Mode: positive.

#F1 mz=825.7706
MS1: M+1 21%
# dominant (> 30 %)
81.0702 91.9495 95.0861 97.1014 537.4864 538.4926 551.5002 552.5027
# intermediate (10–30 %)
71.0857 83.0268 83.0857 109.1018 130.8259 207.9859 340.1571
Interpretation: No confident formula. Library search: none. tR 20.9 min. Energy setting: 27.5.

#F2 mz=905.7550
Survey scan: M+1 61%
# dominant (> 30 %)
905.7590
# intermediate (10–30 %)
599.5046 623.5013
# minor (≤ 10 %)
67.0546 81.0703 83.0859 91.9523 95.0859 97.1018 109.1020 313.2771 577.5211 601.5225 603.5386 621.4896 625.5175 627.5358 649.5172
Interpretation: Likely formula C57H102O6 ([M+Na]+, ion C57H102NaO6+). tR 20.9 min. Energy setting: 27.5.
Peak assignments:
  905.7590: C57H102NaO6+ precursor
  649.5172: C41H70NaO4+
  621.4896: C39H66NaO4+
  313.2771: C19H37O3+
  109.1020: C8H13+
  97.1018: C7H13+
  95.0859: C7H11+
  83.0859: C6H11+
  81.0703: C6H9+
  67.0546: C5H7+

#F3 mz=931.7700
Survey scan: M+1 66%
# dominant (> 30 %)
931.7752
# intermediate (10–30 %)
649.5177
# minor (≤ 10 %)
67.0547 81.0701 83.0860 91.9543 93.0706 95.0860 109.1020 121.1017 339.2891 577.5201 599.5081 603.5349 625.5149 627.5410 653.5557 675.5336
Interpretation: Ion formula probably C59H104NaO6+. tR 20.9 min. Energy setting: 27.5.
Peak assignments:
  931.7752: C59H104NaO6+ precursor
  675.5336: C43H72NaO4+
  653.5557: C43H73O4+
  627.5410: C41H71O4+
  625.5149: C39H70NaO4+
  599.5081: C39H67O4+
  121.1017: C9H13+
  109.1020: C8H13+
  95.0860: C7H11+
  93.0706: C7H9+
  83.0860: C6H11+
  81.0701: C6H9+
  67.0547: C5H7+

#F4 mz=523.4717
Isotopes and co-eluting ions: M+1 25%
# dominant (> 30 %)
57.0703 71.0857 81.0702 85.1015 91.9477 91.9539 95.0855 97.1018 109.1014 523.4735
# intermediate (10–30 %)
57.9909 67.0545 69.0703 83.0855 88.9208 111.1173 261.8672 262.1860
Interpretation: Ion formula probably C33H63O4+. Class: Glycerolipids. tR 20.9 min. Energy setting: 27.5.
Peak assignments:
  523.4735: C33H63O4+ precursor
  111.1173: C8H15+
  109.1014: C8H13+
  97.1018: C7H13+
  95.0855: C7H11+
  85.1015: C6H13+
  83.0855: C6H11+
  81.0702: C6H9+
  71.0857: C5H11+
  69.0703: C5H9+
  67.0545: C5H7+
  57.0703: C4H9+

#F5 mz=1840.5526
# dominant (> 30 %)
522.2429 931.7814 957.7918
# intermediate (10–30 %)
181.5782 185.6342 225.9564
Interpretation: Ion formula probably C118H208NaO12+. This ion alone may not settle the call. Some main peaks are unassigned, so the spectrum may be mixed. tR 20.9 min. Energy setting: 27.5.

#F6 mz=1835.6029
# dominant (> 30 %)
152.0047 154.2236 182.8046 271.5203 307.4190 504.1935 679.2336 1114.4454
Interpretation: Ion formula probably C118H212NO12+. This ion alone may not settle the call. Some main peaks are unassigned, so the spectrum may be mixed. tR 21.0 min. Energy setting: 27.5.

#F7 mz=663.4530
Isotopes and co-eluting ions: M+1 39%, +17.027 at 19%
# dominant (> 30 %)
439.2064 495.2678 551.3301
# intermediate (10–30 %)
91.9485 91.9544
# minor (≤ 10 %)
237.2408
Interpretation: [M+H]+ of C42H63O4P, probably Tris(2,4-di-tert-butylphenyl)phosphate, CC(C)(C)c1ccc(OP(=O)(Oc2ccc(C(C)(C)C)cc2C(C)(C)C)Oc2ccc(C(C)(C)C)cc2C(C)(C)C)c(C(C)(C)C)c1. Class: Organic phosphoric acids and derivatives. tR 21.0 min. Energy setting: 27.5.
Ranked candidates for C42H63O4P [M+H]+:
  Tris(2,4-di-tert-butylphenyl)phosphate, CC(C)(C)c1ccc(OP(=O)(Oc2ccc(C(C)(C)C)cc2C(C)(C)C)Oc2ccc(C(C)(C)C)cc2C(C)(C)C)c(C(C)(C)C)c1: 0.77
  tris(3,5-ditert-butylphenyl) phosphate, CC(C)(C)c1cc(OP(=O)(Oc2cc(C(C)(C)C)cc(C(C)(C)C)c2)Oc2cc(C(C)(C)C)cc(C(C)(C)C)c2)cc(C(C)(C)C)c1: 0.04
  none of these: 0.19
Peak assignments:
  551.3301: C34H48O4P+
  495.2678: C30H40O4P+
  439.2064: C26H32O4P+

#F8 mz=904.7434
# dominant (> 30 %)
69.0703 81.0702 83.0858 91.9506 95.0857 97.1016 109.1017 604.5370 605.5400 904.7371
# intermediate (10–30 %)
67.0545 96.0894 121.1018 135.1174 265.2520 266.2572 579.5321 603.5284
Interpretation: Ion formula probably C57H100NaO6+. The selected precursor is its M+1 isotope peak. The spectrum may be mixed. tR 21.0 min. Energy setting: 27.5.

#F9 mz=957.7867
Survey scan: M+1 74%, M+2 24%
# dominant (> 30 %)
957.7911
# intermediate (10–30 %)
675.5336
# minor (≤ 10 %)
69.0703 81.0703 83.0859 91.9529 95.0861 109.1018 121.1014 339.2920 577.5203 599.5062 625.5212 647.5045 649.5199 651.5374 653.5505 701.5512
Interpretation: Ion formula probably C61H106NaO6+. tR 21.0 min. Energy setting: 27.5.
Peak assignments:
  957.7911: C61H106NaO6+ precursor
  701.5512: C45H74NaO4+
  339.2920: C21H39O3+
  121.1014: C9H13+
  109.1018: C8H13+
  95.0861: C7H11+
  83.0859: C6H11+
  81.0703: C6H9+
  69.0703: C5H9+

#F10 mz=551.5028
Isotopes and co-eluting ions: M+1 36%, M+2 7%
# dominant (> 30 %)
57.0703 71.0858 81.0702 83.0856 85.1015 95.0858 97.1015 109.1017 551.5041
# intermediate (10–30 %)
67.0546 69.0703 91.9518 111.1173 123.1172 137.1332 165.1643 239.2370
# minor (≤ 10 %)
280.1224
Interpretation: Ion formula probably C35H67O4+. tR 21.0 min. Energy setting: 27.5.
Peak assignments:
  551.5041: C35H67O4+ precursor
  239.2370: C16H31O+
  165.1643: C12H21+
  137.1332: C10H17+
  123.1172: C9H15+
  111.1173: C8H15+
  109.1017: C8H13+
  97.1015: C7H13+
  95.0858: C7H11+
  85.1015: C6H13+
  83.0856: C6H11+
  81.0702: C6H9+
  71.0858: C5H11+
  69.0703: C5H9+
  67.0546: C5H7+
  57.0703: C4H9+

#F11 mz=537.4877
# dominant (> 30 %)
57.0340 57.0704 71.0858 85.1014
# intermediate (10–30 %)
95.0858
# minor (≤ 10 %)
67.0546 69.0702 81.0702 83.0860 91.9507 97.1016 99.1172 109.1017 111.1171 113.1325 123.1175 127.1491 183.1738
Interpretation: Ion formula probably C34H65O4+. The spectrum may be mixed. tR 21.0 min. Energy setting: 27.5.
Peak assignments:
  109.1017: C8H13+
  99.1172: C7H15+
  97.1016: C7H13+
  95.0858: C7H11+
  85.1014: C6H13+
  83.0860: C6H11+
  81.0702: C6H9+
  71.0858: C5H11+
  69.0702: C5H9+
  57.0704: C4H9+
  57.0340: C3H5O+

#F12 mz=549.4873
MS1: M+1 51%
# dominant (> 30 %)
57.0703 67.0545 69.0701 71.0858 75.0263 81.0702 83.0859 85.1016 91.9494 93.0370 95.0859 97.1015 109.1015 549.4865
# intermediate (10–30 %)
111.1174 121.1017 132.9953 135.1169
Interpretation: Likely formula C35H66O5 ([M+H-H2O]+, ion C35H65O4+). Class: Glycerolipids. A better scan would help confirm this. tR 21.0 min. Energy setting: 27.5.
Peak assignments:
  549.4865: C35H65O4+ precursor
  135.1169: C10H15+
  121.1017: C9H13+
  111.1174: C8H15+
  109.1015: C8H13+
  97.1015: C7H13+
  95.0859: C7H11+
  85.1016: C6H13+
  83.0859: C6H11+
  81.0702: C6H9+
  71.0858: C5H11+
  69.0701: C5H9+
  67.0545: C5H7+
  57.0703: C4H9+

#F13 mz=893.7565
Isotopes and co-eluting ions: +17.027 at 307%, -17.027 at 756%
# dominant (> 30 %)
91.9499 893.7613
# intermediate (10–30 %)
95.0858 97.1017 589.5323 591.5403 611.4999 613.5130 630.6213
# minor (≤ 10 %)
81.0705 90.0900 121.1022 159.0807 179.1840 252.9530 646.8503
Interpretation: Ion formula C56H102NaO6+; adduct and structure open. This ion alone may not settle the call. tR 21.0 min. Energy setting: 27.5.

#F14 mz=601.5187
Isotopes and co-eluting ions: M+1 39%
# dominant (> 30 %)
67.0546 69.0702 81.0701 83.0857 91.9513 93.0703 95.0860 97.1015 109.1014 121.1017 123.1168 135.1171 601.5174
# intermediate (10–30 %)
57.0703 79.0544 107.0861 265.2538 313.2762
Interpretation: Likely formula C39H70O5 ([M+H-H2O]+, ion C39H69O4+). tR 21.0 min. Energy setting: 27.5.
Peak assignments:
  601.5174: C39H69O4+ precursor
  313.2762: C19H37O3+
  265.2538: C18H33O+
  135.1171: C10H15+
  123.1168: C9H15+
  121.1017: C9H13+
  109.1014: C8H13+
  107.0861: C8H11+
  97.1015: C7H13+
  95.0860: C7H11+
  93.0703: C7H9+
  83.0857: C6H11+
  81.0701: C6H9+
  79.0544: C6H7+
  69.0702: C5H9+
  67.0546: C5H7+
  57.0703: C4H9+

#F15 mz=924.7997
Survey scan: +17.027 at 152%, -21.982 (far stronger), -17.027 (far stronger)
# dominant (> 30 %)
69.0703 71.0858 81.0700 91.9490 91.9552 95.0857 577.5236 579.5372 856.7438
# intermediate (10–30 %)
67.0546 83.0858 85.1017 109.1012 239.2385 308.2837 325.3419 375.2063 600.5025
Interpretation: Ion formula probably C57H107NNaO6+. This ion alone may not settle the call. tR 21.0 min. Energy setting: 27.5.
Peak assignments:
  577.5236: C37H69O4+
  239.2385: C16H31O+
  109.1012: C8H13+
  95.0857: C7H11+
  85.1017: C6H13+
  83.0858: C6H11+
  81.0700: C6H9+
  71.0858: C5H11+
  69.0703: C5H9+
  67.0546: C5H7+

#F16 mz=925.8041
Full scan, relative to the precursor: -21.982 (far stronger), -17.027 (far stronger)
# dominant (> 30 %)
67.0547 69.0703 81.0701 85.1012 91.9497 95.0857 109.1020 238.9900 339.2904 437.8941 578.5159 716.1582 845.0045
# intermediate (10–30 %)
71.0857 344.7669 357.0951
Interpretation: Ion formula probably C59H106NO6+. The selected precursor is its M+1 isotope peak. tR 21.0 min. Energy setting: 27.5.

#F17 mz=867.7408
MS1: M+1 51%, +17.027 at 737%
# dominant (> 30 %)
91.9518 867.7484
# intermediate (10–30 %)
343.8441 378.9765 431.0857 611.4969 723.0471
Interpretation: Ion formula C54H100NaO6+; adduct and structure open. This ion alone may not settle the call. Some main peaks are unassigned, so the spectrum may be mixed. tR 21.0 min. Energy setting: 27.5.

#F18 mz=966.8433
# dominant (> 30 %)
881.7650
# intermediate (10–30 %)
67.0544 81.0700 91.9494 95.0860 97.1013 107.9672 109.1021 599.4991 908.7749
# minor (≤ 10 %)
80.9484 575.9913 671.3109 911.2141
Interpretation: Ion formula probably C62H110NO6+. The spectrum may be mixed. tR 21.0 min. Energy setting: 27.5.

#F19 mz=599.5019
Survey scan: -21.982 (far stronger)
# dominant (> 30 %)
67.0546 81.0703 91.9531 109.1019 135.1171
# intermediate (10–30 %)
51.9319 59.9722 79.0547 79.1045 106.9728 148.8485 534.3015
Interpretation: No confident formula. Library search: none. tR 21.0 min. Energy setting: 27.5.

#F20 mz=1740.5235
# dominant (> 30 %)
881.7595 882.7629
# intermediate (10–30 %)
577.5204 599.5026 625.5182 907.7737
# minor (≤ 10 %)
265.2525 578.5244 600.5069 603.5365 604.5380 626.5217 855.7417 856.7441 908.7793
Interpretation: Ion formula C110H204NaO12+; adduct and structure open. This ion alone may not settle the call. Some main peaks are unassigned, so the spectrum may be mixed. tR 21.1 min. Energy setting: 27.5.

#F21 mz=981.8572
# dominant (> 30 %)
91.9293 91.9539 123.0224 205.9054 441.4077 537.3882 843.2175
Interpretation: Ion formula probably C62H113N2O6+. This ion alone may not settle the call. Some main peaks are unassigned, so the spectrum may be mixed. tR 21.1 min. Energy setting: 27.5.

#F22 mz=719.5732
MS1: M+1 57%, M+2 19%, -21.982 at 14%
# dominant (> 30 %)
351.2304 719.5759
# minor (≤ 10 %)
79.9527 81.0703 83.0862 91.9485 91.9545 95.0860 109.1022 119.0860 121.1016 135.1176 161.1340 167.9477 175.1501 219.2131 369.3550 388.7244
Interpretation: Probably CE 22:6, C49H76O2, as [M+Na]+. tR 21.1 min. Energy setting: 27.5.
Peak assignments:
  719.5759: C49H76NaO2+ precursor
  369.3550: C27H45+
  161.1340: C12H17+

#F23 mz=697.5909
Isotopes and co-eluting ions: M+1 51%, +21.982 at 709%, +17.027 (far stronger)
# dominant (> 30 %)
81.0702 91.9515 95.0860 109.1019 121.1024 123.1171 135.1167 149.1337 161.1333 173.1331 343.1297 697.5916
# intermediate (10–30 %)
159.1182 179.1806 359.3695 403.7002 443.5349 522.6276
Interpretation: No confident formula. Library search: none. tR 21.1 min. Energy setting: 27.5.

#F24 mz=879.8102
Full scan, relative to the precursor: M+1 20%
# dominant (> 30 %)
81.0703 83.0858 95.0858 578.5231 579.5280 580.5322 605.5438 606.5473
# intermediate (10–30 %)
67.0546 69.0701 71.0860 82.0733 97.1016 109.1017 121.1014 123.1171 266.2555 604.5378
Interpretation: Ion formula probably C54H107N2O6+. This ion alone may not settle the call. tR 21.2 min. Energy setting: 27.5.
Peak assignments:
  606.5473: C38H72NO4+
  605.5438: C34H73N2O6+
  580.5322: C36H70NO4+
  123.1171: C9H15+
  121.1014: C9H13+
  109.1017: C8H13+
  97.1016: C7H13+
  95.0858: C7H11+
  83.0858: C6H11+
  81.0703: C6H9+
  71.0860: C5H11+
  69.0701: C5H9+
  67.0546: C5H7+

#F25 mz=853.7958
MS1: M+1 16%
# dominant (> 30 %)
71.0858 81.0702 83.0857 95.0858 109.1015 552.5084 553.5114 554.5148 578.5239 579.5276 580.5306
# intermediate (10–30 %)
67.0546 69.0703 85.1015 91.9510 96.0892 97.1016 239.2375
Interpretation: No confident formula. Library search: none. tR 21.2 min. Energy setting: 27.5.

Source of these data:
Mass spectrometer: Thermo Q Exactive Orbitrap
Run type: pooled QC
Run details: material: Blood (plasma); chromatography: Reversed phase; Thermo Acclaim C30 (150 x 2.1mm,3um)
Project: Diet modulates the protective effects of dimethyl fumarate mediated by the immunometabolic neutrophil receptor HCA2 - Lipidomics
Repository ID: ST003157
